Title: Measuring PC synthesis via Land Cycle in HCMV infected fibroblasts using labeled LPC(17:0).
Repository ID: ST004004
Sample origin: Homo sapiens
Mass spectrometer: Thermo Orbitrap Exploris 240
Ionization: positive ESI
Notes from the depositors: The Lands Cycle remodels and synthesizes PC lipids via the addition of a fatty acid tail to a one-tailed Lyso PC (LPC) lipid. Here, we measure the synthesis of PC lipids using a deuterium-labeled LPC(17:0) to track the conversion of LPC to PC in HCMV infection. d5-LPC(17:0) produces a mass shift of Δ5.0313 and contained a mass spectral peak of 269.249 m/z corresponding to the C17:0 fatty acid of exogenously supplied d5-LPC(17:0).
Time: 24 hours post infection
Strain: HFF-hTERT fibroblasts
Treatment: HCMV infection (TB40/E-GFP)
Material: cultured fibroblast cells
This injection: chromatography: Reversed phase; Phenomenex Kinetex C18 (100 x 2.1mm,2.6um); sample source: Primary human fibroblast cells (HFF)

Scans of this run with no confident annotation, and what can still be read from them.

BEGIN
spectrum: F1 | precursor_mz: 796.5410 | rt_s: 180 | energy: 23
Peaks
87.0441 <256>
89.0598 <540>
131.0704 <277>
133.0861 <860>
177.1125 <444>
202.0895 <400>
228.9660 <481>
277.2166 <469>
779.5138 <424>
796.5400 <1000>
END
Tentatively Triton X-100.13, CC(C)(C)CC(C)(C)c1ccc(OCCOCCOCCOCCOCCOCCOCCOCCOCCOCCOCCOCCOCCO)cc1 (C40H74O14, [M+NH4]+). Confidence 0.51.
Fragment ions: 87.0441: C4H7O2+; 89.0598: C4H9O2+; 131.0704: C6H11O3+; 133.0861: C6H13O3+; 177.1125: C8H17O4+; 277.2166: C18H29O2+; 779.5138: C40H75O14+ (loss of NH3); 796.5400: C40H78NO14+ precursor
Possible structures for C40H74O14 [M+NH4]+ (probability): Triton X-100.13, CC(C)(C)CC(C)(C)c1ccc(OCCOCCOCCOCCOCCOCCOCCOCCOCCOCCOCCOCCOCCO)cc1, p=51%; CCCCCCCCc1ccc(OCCOCCOCCOCCOCCOCCOCCOCCOCCOCCOCCOCCOCCO)cc1, p=17%; other, p=32%

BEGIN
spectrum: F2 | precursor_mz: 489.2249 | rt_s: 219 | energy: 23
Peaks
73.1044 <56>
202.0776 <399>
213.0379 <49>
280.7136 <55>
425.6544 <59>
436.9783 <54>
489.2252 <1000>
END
Ranked ion formulas (unconfirmed): C31H34FO2S+, score 0.18.

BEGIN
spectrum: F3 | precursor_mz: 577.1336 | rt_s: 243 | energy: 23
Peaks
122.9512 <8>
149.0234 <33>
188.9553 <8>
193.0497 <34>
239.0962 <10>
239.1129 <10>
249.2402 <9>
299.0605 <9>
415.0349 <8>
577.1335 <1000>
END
Best ion formula, uncertain: C30H25O12+. Confidence 0.86.
Fragment ions: 149.0234: C8H5O3+; 193.0497: C10H9O4+; 577.1335: C30H25O12+ precursor
Possible structures for C30H24O12 [M+H]+ (probability): O=C1OCCOC(=O)c2cccc(c2)C(=O)OCCOC(=O)c2cccc(c2)C(=O)OCCOC(=O)c2cccc1c2, p=7%; O=C1OCCOC(=O)c2cccc(c2)C(=O)OCCOC(=O)c2cccc(c2)C(=O)OCCOC(=O)c2ccc1cc2, p=4%; other, p=89%

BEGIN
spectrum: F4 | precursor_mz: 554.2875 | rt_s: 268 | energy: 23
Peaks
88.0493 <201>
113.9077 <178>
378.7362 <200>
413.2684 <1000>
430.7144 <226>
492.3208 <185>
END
Ranked ion formulas (unconfirmed): C28H45NO8P+, score 0.10. Neutral losses: C2H8NO4P to 413.2684.

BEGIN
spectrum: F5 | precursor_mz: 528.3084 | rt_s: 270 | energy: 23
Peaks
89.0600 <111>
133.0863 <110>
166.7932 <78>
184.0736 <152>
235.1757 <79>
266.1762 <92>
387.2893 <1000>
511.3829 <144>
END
Best ion formula, uncertain: C27H47NO7P+. Confidence 0.74.
Fragment ions: 184.0736: C5H15NO4P+; 387.2893: C25H39O3+

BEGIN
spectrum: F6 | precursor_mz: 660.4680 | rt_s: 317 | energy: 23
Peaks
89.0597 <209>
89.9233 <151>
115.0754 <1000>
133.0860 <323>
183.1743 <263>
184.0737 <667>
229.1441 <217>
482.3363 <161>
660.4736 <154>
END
Not annotated.

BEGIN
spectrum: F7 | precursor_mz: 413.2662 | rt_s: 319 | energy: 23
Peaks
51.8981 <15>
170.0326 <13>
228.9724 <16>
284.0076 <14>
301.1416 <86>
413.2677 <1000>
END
Ion C24H38NaO4+, likely [M+Na]+ of C24H38O4; structure open. Likely class: Benzene and substituted derivatives. Confidence 0.79. The spectrum may be mixed.
Fragment ions: 301.1416: C16H22NaO4+; 413.2677: C24H38NaO4+ precursor
Possible structures for C24H38O4 [M+Na]+ (probability): Dioctyl Phthalate, CCCCCCCCOC(=O)c1ccccc1C(=O)OCCCCCCCC, p=30%; Diisooctyl phthalate, CC(C)CCCCCOC(=O)c1ccccc1C(=O)OCCCCCC(C)C, p=9%; other, p=61%

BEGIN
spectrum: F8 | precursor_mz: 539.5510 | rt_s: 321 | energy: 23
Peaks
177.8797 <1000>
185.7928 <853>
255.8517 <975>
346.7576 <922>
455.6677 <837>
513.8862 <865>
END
Reads as inorganic or metal-containing ion. Confidence 0.65.
